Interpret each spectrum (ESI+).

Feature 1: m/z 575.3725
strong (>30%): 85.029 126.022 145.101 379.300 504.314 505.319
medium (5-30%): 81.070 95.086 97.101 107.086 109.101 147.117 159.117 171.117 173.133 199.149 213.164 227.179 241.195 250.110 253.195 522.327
Tentatively CC(CCCC(C)C1CCC2C3C(O)CC4CC(O)CCC4(C)C3CC(O)C12C)C(=O)NCCS(=O)(=O)O or a related isomer (C29H51NO7S, [M+NH4]+). Class: Steroids and steroid derivatives. Retention 4.1 min.
Ranked candidates for C29H51NO7S [M+NH4]+: CC(CCCC(C)C1CCC2C3C(O)CC4CC(O)CCC4(C)C3CC(O)C12C)C(=O)NCCS(=O)(=O)O (25%) | none of these (75%)
Assigned peaks: 81.070 = C6H9+ | 85.029 = C4H5O2+ | 95.086 = C7H11+ | 97.101 = C7H13+ | 107.086 = C8H11+ | 109.101 = C8H13+ | 126.022 = C2H8NO3S+ | 145.101 = C11H13+ | 147.117 = C11H15+ | 159.117 = C12H15+ | 171.117 = C13H15+ | 173.133 = C13H17+ | 199.149 = C15H19+ | 213.164 = C16H21+ | 227.179 = C17H23+ | 241.195 = C18H25+ | 253.195 = C19H25+ | 504.314 = C29H46NO4S+ (H9NO3 lost) | 522.327 = C29H48NO5S+ (2 H2O + NH3 lost)

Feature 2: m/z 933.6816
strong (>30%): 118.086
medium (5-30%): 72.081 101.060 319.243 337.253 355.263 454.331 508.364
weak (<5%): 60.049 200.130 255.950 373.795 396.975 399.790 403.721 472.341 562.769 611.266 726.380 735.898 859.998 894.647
Small ions: 118.086 C5H12NO2+, 101.060 C5H9O2+, 72.081 C4H10N+. Retention 4.3 min.

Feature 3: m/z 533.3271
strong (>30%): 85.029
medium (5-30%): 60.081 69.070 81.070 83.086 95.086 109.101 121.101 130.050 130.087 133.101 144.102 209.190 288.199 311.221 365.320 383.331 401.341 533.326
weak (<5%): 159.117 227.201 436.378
Best ion formula, uncertain: C26H49N2O7S+. Retention 4.5 min.
Assigned peaks: 60.081 = C3H10N+ | 69.070 = C5H9+ | 81.070 = C6H9+ | 83.086 = C6H11+ | 85.029 = C4H5O2+ | 95.086 = C7H11+ | 109.101 = C8H13+ | 121.101 = C9H13+ | 130.050 = C5H8NO3+ | 130.087 = C6H12NO2+ | 133.101 = C10H13+ | 144.102 = C7H14NO2+ | 159.117 = C12H15+ | 209.190 = C14H25O+ | 227.201 = C14H27O2+ | 288.199 = C15H30NO2S+ | 311.221 = C18H31O4+ | 533.326 = C26H49N2O7S+ (precursor)

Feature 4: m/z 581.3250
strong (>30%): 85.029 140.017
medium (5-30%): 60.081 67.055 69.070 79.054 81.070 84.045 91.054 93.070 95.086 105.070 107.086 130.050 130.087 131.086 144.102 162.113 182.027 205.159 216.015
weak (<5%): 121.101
Small ions: 162.113 C7H16NO3+, 144.102 C7H14NO2+, 131.086 C10H11+, 130.087 C6H12NO2+, 130.050 C5H8NO3+, 107.086 C8H11+, 105.070 C8H9+, 95.086 C7H11+, 93.070 C7H9+, 91.054 C7H7+, 85.029 C4H5O2+, 84.045 C4H6NO+, 81.070 C6H9+, 79.054 C6H7+, 69.070 C5H9+, 67.055 C5H7+, 60.081 C3H10N+. Often a marker: 85.029 (the acylcarnitine marker); isomers are possible. Retention 4.4 min.

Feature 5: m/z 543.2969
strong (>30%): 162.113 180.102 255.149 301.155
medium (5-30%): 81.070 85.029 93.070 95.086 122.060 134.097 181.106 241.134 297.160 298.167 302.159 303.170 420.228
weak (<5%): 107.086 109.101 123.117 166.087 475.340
Best ion formula, uncertain: C32H39N4O4+. Retention 4.4 min.
Assigned peaks: 81.070 = C6H9+ | 85.029 = C4H5O2+ | 93.070 = C7H9+ | 95.086 = C7H11+ | 107.086 = C8H11+ | 122.060 = C7H8NO+ | 123.117 = C9H15+ | 134.097 = C9H12N+ | 162.113 = C7H16NO3+ | 180.102 = C10H14NO2+ | 241.134 = C15H17N2O+ | 255.149 = C16H19N2O+ | 297.160 = C18H21N2O2+ | 301.155 = C17H21N2O3+ | 303.170 = C17H23N2O3+ | 420.228 = C25H30N3O3+

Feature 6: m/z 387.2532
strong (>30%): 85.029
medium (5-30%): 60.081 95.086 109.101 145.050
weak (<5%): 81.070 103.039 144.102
Best ion formula, uncertain: C24H35O4+. A better scan would help confirm this. Retention 4.5 min.
Assigned peaks: 85.029 = C4H5O2+ | 95.086 = C7H11+ | 109.101 = C8H13+ | 145.050 = C6H9O4+

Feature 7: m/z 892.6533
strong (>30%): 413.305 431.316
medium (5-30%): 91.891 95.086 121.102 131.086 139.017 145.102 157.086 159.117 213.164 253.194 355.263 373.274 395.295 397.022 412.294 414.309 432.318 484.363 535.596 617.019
Small ions: 159.117 C12H15+, 157.086 C8H13O3+, 145.102 C11H13+, 131.086 C10H11+, 121.102 C9H13+, 95.086 C7H11+. Retention 4.4 min.

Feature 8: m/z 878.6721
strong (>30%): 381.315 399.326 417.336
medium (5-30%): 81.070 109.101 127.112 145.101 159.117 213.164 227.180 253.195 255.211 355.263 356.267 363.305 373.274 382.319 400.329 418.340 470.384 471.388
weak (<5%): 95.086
Small ions: 159.117 C12H15+, 145.101 C11H13+, 127.112 C8H15O+, 109.101 C8H13+, 81.070 C6H9+. Retention 4.4 min.

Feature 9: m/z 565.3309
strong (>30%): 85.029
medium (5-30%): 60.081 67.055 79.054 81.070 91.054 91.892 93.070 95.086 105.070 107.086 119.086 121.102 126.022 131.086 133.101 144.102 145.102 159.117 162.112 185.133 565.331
Small ions: 159.117 C12H15+, 145.102 C11H13+, 144.102 C7H14NO2+, 133.101 C10H13+, 131.086 C10H11+, 121.102 C9H13+, 119.086 C9H11+, 107.086 C8H11+, 105.070 C8H9+, 95.086 C7H11+, 93.070 C7H9+, 91.054 C7H7+, 85.029 C4H5O2+, 81.070 C6H9+, 79.054 C6H7+, 67.055 C5H7+, 60.081 C3H10N+. Often a marker: 85.029 (the acylcarnitine marker); isomers are possible. Candidate ion formulas, none certain: C30H49N2O6S+ (score 0.08, explains 96%). Retention 4.2 min.

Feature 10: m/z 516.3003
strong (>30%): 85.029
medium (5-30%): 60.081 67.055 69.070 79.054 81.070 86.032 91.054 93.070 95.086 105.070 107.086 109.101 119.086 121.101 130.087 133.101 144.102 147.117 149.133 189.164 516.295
Small ions: 149.133 C11H17+, 147.117 C11H15+, 144.102 C7H14NO2+, 133.101 C10H13+, 130.087 C6H12NO2+, 121.101 C9H13+, 119.086 C9H11+, 109.101 C8H13+, 107.086 C8H11+, 105.070 C8H9+, 95.086 C7H11+, 93.070 C7H9+, 91.054 C7H7+, 85.029 C4H5O2+, 81.070 C6H9+, 79.054 C6H7+, 69.070 C5H9+, 67.055 C5H7+, 60.081 C3H10N+. Often a marker: 85.029 (the acylcarnitine marker); isomers are possible. Candidate ion formulas, none certain: C26H46NO7S+ (score 0.50, explains 96%). Retention 4.3 min.

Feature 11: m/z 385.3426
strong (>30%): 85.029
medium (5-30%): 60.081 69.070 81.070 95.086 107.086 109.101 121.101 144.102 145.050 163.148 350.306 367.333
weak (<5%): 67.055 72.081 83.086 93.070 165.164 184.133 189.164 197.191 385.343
C22H45N2O3+; most likely C22H44N2O3 as [M+H]+. No structure assigned. A better scan would help confirm this. Retention 4.2 min.
Assigned peaks: 60.081 = C3H10N+ | 67.055 = C5H7+ | 69.070 = C5H9+ | 81.070 = C6H9+ | 83.086 = C6H11+ | 85.029 = C4H5O2+ | 95.086 = C7H11+ | 107.086 = C8H11+ | 109.101 = C8H13+ | 121.101 = C9H13+ | 144.102 = C7H14NO2+ | 163.148 = C12H19+ | 165.164 = C12H21+ | 189.164 = C14H21+ | 350.306 = C22H40NO2+ (H2O + NH3 lost) | 367.333 = C22H43N2O2+ (H2O lost) | 385.343 = C22H45N2O3+ (precursor)

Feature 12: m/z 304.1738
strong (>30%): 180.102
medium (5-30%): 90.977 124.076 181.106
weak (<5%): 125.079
Best ion formula, uncertain: C17H23N2O3+. What was isolated is the M+1 isotope of that ion. Retention 4.2 min.

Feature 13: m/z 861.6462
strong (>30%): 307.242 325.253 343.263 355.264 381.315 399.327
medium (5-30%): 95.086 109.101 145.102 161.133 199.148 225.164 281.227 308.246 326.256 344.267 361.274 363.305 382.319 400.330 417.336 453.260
Small ions: 161.133 C12H17+, 145.102 C11H13+, 109.101 C8H13+, 95.086 C7H11+. Retention 4.4 min.

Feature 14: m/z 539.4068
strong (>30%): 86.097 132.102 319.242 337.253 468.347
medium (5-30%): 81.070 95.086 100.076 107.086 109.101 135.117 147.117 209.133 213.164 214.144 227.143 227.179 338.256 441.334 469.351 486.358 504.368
Likely Leucocholic acid, CC(C)CC(NC(=O)CCC(C)C1CCC2C3C(O)CC4CC(O)CCC4(C)C3CC(O)C12C)C(=O)O or a close isomer (C30H51NO6, [M+NH4]+). Class: Steroids and steroid derivatives. Retention 4.5 min.
Ranked candidates for C30H51NO6 [M+NH4]+: Leucocholic acid, CC(C)CC(NC(=O)CCC(C)C1CCC2C3C(O)CC4CC(O)CCC4(C)C3CC(O)C12C)C(=O)O (81%) | none of these (19%)
Assigned peaks: 81.070 = C6H9+ | 86.097 = C5H12N+ | 95.086 = C7H11+ | 100.076 = C5H10NO+ | 107.086 = C8H11+ | 109.101 = C8H13+ | 132.102 = C6H14NO2+ | 135.117 = C10H15+ | 147.117 = C11H15+ | 209.133 = C16H17+ | 213.164 = C16H21+ | 214.144 = C11H20NO3+ | 227.143 = C16H19O+ | 227.179 = C17H23+ | 441.334 = C24H45N2O5+ (C6H10O lost) | 468.347 = C30H46NO3+ (H9NO3 lost) | 486.358 = C30H48NO4+ (2 H2O + NH3 lost) | 504.368 = C30H50NO5+ (H2O + NH3 lost)

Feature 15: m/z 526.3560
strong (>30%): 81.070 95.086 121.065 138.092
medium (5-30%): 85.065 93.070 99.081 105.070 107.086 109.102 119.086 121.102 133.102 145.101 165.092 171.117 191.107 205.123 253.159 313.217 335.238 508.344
Best ion formula, uncertain: C29H52NO5S+. Retention 4.1 min.
Assigned peaks: 81.070 = C6H9+ | 85.065 = C5H9O+ | 93.070 = C7H9+ | 95.086 = C7H11+ | 99.081 = C6H11O+ | 105.070 = C8H9+ | 107.086 = C8H11+ | 109.102 = C8H13+ | 119.086 = C9H11+ | 121.065 = C8H9O+ | 121.102 = C9H13+ | 133.102 = C10H13+ | 138.092 = C8H12NO+ | 145.101 = C11H13+ | 165.092 = C10H13O2+ | 171.117 = C13H15+ | 191.107 = C12H15O2+ | 205.123 = C13H17O2+ | 253.159 = C18H21O+

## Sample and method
Species: Homo sapiens
Acquired on: Q Exactive
Preparation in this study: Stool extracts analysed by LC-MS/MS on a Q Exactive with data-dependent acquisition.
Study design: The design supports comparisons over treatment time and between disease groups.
Clinical group: inflammatory bowel disease
Time: week 0
Material: feces
Dataset: Untargeted Metabolomics Samples UCSD
MassIVE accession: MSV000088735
